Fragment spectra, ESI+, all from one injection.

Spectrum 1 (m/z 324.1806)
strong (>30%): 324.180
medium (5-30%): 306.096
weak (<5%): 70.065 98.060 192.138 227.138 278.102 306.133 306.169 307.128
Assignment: Ion formula probably C17H26NO5+. Retention 2.2 min.
Peak formulas, by exact mass: 324.180 precursor | 306.169 C17H24NO4+ | 192.138 C12H18NO+ | 98.060 C5H8NO+ | 70.065 C4H8N+

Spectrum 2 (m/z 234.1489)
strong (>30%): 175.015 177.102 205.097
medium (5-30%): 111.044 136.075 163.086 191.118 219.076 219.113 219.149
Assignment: Ion formula probably C14H20NO2+. This spectrum alone may not be enough to confirm it. Much of the strong signal is not assigned to this ion. Retention 2.3 min.

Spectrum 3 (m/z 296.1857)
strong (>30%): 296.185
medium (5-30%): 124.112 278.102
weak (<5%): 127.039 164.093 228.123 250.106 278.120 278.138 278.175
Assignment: Ion formula probably C16H26NO4+. Another ion of the same compound would help confirm this. Retention 2.3 min.

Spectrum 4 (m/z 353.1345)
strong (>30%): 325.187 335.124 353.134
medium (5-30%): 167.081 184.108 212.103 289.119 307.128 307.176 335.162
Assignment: Ion formula probably C16H21N2O7+. This scan alone may not settle the call. Retention 2.3 min.
Peak formulas, by exact mass: 353.134 precursor | 335.124 C16H19N2O6+ | 307.128 C15H19N2O5+ | 289.119 C15H17N2O4+ | 167.081 C8H11N2O2+

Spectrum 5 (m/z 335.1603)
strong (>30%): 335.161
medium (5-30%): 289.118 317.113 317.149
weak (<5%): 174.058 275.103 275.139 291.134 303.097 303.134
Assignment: Ion formula C17H23N2O5+; adduct and structure open. This scan alone may not settle the call. Retention 2.3 min.
Peak formulas, by exact mass: 335.161 precursor | 317.149 C17H21N2O4+ | 303.134 C16H19N2O4+ | 291.134 C15H19N2O4+ | 289.118 C15H17N2O4+ | 275.139 C15H19N2O3+ | 275.103 C14H15N2O4+

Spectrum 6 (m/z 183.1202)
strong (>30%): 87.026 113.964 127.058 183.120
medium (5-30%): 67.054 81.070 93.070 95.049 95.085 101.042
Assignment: Ion formula probably C11H19S+. Retention 2.3 min.
Peak formulas, by exact mass: 183.120 precursor | 127.058 C7H11S+ | 101.042 C5H9S+ | 95.085 C7H11+ | 93.070 C7H9+ | 87.026 C4H7S+ | 81.070 C6H9+ | 67.054 C5H7+

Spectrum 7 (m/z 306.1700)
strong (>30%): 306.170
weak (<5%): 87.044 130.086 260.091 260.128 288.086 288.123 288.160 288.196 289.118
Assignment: Ion formula probably C17H24NO4+. Retention 2.3 min.
Peak formulas, by exact mass: 306.170 precursor | 288.160 C17H22NO3+ | 260.128 C15H18NO3+ | 130.086 C6H12NO2+ | 87.044 C4H7O2+

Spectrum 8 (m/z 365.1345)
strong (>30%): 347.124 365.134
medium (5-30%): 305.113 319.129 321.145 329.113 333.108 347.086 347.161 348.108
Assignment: Precursor loses H2O to 347.124, CH4O to 333.108, CH2O2 to 319.129, C2H4O2 to 305.113. Formula: undetermined. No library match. Retention 2.3 min.

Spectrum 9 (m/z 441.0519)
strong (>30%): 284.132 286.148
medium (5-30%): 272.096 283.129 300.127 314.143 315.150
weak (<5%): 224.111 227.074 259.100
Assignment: Reads as calcium adduct ion (CaC17H21O9S+). Retention 2.4 min.

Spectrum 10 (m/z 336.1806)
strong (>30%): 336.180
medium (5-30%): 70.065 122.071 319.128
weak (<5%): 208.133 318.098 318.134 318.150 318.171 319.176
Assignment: Likely formula C18H25NO5 ([M+H]+, ion C18H26NO5+). Retention 2.4 min.

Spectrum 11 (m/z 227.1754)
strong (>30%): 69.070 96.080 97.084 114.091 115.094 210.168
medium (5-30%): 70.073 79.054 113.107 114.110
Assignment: Ion formula probably C12H23N2O2+. Much of the strong signal is not assigned to this ion. Retention 2.4 min.

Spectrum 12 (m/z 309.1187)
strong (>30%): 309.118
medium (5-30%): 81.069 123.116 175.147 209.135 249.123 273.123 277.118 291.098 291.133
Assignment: Fragments with one fitting formula: 123.116 C9H15+, 81.069 C6H9+. Formula: undetermined. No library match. Retention 2.4 min.

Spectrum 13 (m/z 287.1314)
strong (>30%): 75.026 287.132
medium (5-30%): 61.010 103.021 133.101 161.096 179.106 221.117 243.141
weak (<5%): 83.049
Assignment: Precursor loses CO2 to 243.141. Ranked ion formulas (unconfirmed): C14H23O4S+ (93% of fragment height). Top candidate: [M+H]+ of C14H22O4S. Under C14H23O4S+: main product ions: 243.141 C13H23O2S+, 221.117 C13H17O3+, 179.106 C11H15O2+, 161.096 C11H13O+, 133.101 C10H13+, 103.021 C4H7OS+, 83.049 C5H7O+, 75.026 C3H7S+, 61.010 C2H5S+. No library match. Retention 2.4 min.

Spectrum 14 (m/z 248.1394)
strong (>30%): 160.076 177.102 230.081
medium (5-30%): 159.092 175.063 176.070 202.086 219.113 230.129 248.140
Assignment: [M+H]+ of C13H17N3O2; a weak lead is 3-amino-N-[2-(5-hydroxy-1H-indol-3-yl)ethyl]propanamide, NCCC(=O)NCCc1c[nH]c2ccc(O)cc12 or something close to it. Likely class: Indoles and derivatives. Retention 2.4 min.
Candidates for C13H17N3O2 [M+H]+, with the chance of each: 27% 3-amino-N-[2-(5-hydroxy-1H-indol-3-yl)ethyl]propanamide, NCCC(=O)NCCc1c[nH]c2ccc(O)cc12 | 73% something else
Peak formulas, by exact mass: 248.140 precursor | 230.129 C13H16N3O+ | 219.113 C12H15N2O2+ | 202.086 C12H12NO2+ | 177.102 C10H13N2O+ | 176.070 C10H10NO2+ | 175.063 C10H9NO2+• | 160.076 C10H10NO+ | 159.092 C10H11N2+

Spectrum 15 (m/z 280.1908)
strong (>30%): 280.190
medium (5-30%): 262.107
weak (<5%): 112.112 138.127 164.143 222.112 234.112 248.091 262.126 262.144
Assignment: Ion formula C16H26NO3+; adduct and structure open. Retention 2.4 min.

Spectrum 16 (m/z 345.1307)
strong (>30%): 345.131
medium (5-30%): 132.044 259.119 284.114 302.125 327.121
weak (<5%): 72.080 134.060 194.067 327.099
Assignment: Ion formula probably C15H17N6O4+. Retention 2.5 min.
Peak formulas, by exact mass: 345.131 precursor | 302.125 C14H16N5O3+ | 284.114 C14H14N5O2+ | 259.119 C13H15N4O2+ | 194.067 C7H8N5O2+ | 134.060 C8H8NO+ | 132.044 C8H6NO+ | 72.080 C4H10N+

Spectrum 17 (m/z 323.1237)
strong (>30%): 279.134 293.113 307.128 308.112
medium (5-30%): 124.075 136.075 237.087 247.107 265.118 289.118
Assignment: Likely formula C15H18N2O6 ([M+H]+, ion C15H19N2O6+). This scan alone may not settle the call. Retention 2.5 min.
Peak formulas, by exact mass: 293.113 C14H17N2O5+ | 279.134 C14H19N2O4+ | 265.118 C13H17N2O4+ | 247.107 C13H15N2O3+ | 237.087 C11H13N2O4+ | 136.075 C8H10NO+ | 124.075 C7H10NO+

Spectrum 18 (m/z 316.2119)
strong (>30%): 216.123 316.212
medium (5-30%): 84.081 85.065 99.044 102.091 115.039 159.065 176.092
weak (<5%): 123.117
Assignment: [M+H]+ of C16H29NO5; best candidate, uncertain: COC(=O)CCC(=O)OCCN1C(C)(C)CC(O)CC1(C)C. Retention 2.5 min.
Candidates for C16H29NO5 [M+H]+, with the chance of each: 65% COC(=O)CCC(=O)OCCN1C(C)(C)CC(O)CC1(C)C | 6% C=C(CC(=O)OC)OOCCN1C(C)(C)CC(O)CC1(C)C | 3% COC(=O)CCC(=O)OCCN1C(C)(C)CCC(O)C1(C)C | 26% something else
Peak formulas, by exact mass: 316.212 precursor | 216.123 C10H18NO4+ | 176.092 C7H14NO4+ | 159.065 C7H11O4+ | 123.117 C9H15+ | 115.039 C5H7O3+ | 102.091 C5H12NO+ | 99.044 C5H7O2+ | 85.065 C5H9O+ | 84.081 C5H10N+

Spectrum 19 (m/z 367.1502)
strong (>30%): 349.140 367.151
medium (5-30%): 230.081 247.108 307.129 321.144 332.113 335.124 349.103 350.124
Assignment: Ion formula C17H23N2O7+; adduct and structure open. This scan alone may not settle the call. Retention 2.5 min.
Peak formulas, by exact mass: 367.151 precursor | 350.124 C17H20NO7+ | 349.140 C17H21N2O6+ | 335.124 C16H19N2O6+ | 332.113 C17H18NO6+ | 321.144 C16H21N2O5+ | 307.129 C15H19N2O5+ | 247.108 C13H15N2O3+ | 230.081 C13H12NO3+

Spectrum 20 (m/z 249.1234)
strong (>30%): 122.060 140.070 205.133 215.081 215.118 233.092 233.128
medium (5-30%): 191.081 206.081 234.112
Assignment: Ion formula probably C13H17N2O3+. May be an in-source fragment. Retention 2.6 min.
Peak formulas, by exact mass: 233.092 C12H13N2O3+ | 215.081 C12H11N2O2+ | 206.081 C11H12NO3+ | 205.133 C12H17N2O+ | 191.081 C10H11N2O2+ | 140.070 C7H10NO2+ | 122.060 C7H8NO+

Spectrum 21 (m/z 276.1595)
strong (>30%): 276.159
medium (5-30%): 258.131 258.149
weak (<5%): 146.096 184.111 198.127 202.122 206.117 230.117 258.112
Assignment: Ion formula C16H22NO3+; adduct and structure open. Retention 2.6 min.
Candidates for C16H21NO3 [M+H]+, with the chance of each: 15% Annotinine, CC1CC23C4CCCN2CC2OC2C13C1CC4OC1=O | 7% O=C1CC2=C(CCCN3CCC4=CCC(O)CC423)CO1 | 5% CCCC12C3CCCN1C=CC(=O)C2C1CC3OC1=O | 73% something else
Peak formulas, by exact mass: 276.159 precursor | 258.149 C16H20NO2+ | 230.117 C14H16NO2+ | 206.117 C12H16NO2+ | 202.122 C13H16NO+ | 198.127 C14H16N+ | 184.111 C13H14N+ | 146.096 C10H12N+

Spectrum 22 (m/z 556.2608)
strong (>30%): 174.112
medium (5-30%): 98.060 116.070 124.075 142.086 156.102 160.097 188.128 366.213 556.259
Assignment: Likely formula C23H41NO14 ([M+H]+, ion C23H42NO14+). Retention 2.6 min.
Peak formulas, by exact mass: 556.259 precursor | 366.213 C16H32NO8+ | 188.128 C9H18NO3+ | 174.112 C8H16NO3+ | 160.097 C7H14NO3+ | 156.102 C8H14NO2+ | 142.086 C7H12NO2+ | 124.075 C7H10NO+ | 116.070 C5H10NO2+ | 98.060 C5H8NO+

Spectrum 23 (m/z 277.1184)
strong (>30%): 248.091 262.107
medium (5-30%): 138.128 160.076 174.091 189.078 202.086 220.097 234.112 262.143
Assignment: Likely formula C14H16N2O4 ([M+H]+, ion C14H17N2O4+). Retention 2.6 min.
Peak formulas, by exact mass: 248.091 C13H14NO4+ | 234.112 C13H16NO3+ | 220.097 C12H14NO3+ | 202.086 C12H12NO2+ | 189.078 C11H11NO2+• | 174.091 C11H12NO+ | 160.076 C10H10NO+

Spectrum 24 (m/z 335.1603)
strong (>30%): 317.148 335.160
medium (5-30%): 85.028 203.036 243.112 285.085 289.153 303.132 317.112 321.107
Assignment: Ion formula probably C17H23N2O5+. Retention 2.6 min.
Peak formulas, by exact mass: 335.160 precursor | 317.148 C17H21N2O4+ | 289.153 C16H21N2O3+ | 243.112 C14H15N2O2+ | 85.028 C4H5O2+

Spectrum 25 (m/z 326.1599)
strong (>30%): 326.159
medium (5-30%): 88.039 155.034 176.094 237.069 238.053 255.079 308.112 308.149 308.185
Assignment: Ion formula probably C16H24NO6+. Retention 2.6 min.
Peak formulas, by exact mass: 326.159 precursor | 308.149 C16H22NO5+ | 155.034 C7H7O4+ | 88.039 C3H6NO2+

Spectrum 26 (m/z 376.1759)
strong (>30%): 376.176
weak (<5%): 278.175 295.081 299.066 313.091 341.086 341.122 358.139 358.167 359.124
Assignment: Ion formula probably C20H26NO6+. Retention 2.7 min.

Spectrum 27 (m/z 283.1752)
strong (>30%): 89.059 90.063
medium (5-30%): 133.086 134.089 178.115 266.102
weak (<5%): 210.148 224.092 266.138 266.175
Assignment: [M+H]+ of C12H26O7; best candidate, uncertain: Hexaethylene glycol, OCCOCCOCCOCCOCCOCCO. Retention 2.7 min.
Candidates for C12H26O7 [M+H]+, with the chance of each: 56% Hexaethylene glycol, OCCOCCOCCOCCOCCOCCO | 44% something else
Peak formulas, by exact mass: 133.086 C6H13O3+ | 89.059 C4H9O2+

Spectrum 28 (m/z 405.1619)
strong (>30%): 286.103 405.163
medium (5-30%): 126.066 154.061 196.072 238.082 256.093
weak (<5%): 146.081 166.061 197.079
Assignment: Fragments with one fitting formula: 154.061 C6H8N3O2+, 146.081 C6H12NO3+, 126.066 C5H8N3O+. Ranked ion formulas (unconfirmed): C15H25N4O9+ (89% of fragment height). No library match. Retention 2.7 min.

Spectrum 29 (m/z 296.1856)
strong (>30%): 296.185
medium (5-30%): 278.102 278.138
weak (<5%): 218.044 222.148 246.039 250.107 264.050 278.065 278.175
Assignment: Ion formula probably C16H26NO4+. This scan alone may not settle the call. Retention 2.7 min.

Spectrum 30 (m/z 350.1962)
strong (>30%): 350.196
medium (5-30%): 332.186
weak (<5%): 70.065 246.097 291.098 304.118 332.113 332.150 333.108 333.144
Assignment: Ion formula probably C19H28NO5+. Retention 2.7 min.
Candidates for C19H27NO5 [M+H]+, with the chance of each: 10% COc1cc2c(cc1OC)C1CC(O)C(CC(C)C(=O)O)CN1CC2 | 90% something else
Peak formulas, by exact mass: 350.196 precursor | 332.186 C19H26NO4+ | 70.065 C4H8N+

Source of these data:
Mass spectrometer: Orbitrap Fusion Lumos
Sample: method: positive mode, MS2, Orbitrap Fusion Lumos; material: marine dissolved organic matter
Data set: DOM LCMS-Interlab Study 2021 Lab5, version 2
